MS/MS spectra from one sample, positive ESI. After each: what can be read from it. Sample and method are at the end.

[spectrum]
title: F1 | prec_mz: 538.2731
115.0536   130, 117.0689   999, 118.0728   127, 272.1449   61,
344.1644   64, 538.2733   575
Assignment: Tentative formulas, best first: C30H40N3O4S+, score 0.13. Small ions: 117.0689 C9H9+, 115.0536 C9H7+. It comes off at 6.8 min.

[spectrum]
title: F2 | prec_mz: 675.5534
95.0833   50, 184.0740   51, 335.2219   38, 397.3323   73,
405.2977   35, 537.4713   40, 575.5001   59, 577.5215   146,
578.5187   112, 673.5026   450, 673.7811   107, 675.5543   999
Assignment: Tentative composition C40H76NaO6+. It comes off at 10.2 min.

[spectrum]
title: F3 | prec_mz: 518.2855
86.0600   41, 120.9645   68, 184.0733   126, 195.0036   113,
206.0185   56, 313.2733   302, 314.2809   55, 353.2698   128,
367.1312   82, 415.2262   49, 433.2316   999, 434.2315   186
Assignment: Ion C23H46NNaO8P+, likely [M+Na]+ of C23H46NO8P; structure open. It comes off at 7.3 min.
Structure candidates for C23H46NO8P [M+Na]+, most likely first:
  CCCCCCCCCCCCCCCC(=O)OCC(O)COP(=O)(O)OCCNC(C)=O, p=39%
  none of these, p=61%
Annotated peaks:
  86.0600 C4H8NO+
  206.0185 C4H10NNaO5P+
  313.2733 C19H37O3+

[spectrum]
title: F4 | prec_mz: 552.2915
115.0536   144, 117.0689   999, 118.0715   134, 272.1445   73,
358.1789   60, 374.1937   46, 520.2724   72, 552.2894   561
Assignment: Small ions: 117.0689 C9H9+, 115.0536 C9H7+. It comes off at 7.1 min.

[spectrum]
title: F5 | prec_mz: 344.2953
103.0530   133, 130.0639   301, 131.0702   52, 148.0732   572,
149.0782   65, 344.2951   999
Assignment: Small ions: 130.0639 C9H8N+, 103.0530 C8H7+. Commonly read as 130.0639 (indole methylene), though other structures fit. It comes off at 9.0 min.

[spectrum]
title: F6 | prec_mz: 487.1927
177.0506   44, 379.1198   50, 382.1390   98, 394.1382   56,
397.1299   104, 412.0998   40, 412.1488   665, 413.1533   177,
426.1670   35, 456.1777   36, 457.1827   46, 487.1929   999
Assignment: Ion C24H32NaO9+, likely [M+Na]+ of C24H32O9; structure open. It comes off at 4.2 min.

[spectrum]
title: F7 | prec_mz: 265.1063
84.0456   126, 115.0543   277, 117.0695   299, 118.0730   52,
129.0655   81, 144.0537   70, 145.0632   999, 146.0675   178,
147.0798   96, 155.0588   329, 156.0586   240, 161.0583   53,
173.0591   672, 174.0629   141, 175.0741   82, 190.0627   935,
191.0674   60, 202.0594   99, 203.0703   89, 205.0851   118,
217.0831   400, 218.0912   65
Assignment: Tentative composition C14H17O5+. This ion alone may not settle the call. It comes off at 4.6 min.
Annotated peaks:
  115.0543 C9H7+
  117.0695 C9H9+
  145.0632 C10H9O+
  147.0798 C10H11O+
  161.0583 C10H9O2+
  173.0591 C11H9O2+ (C3H8O3 lost)
  175.0741 C11H11O2+ (C3H6O3 lost)
  203.0703 C12H11O3+ (C2H6O2 lost)
  205.0851 C12H13O3+ (C2H4O2 lost)

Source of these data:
Source given for the study: food metagenome
MS platform: maXis
Study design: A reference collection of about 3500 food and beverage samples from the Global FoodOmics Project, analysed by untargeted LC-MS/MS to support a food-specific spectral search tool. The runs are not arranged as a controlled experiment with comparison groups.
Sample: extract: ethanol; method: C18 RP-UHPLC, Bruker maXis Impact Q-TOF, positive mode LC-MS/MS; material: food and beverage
Data set: Global Foodomics dataset 3500
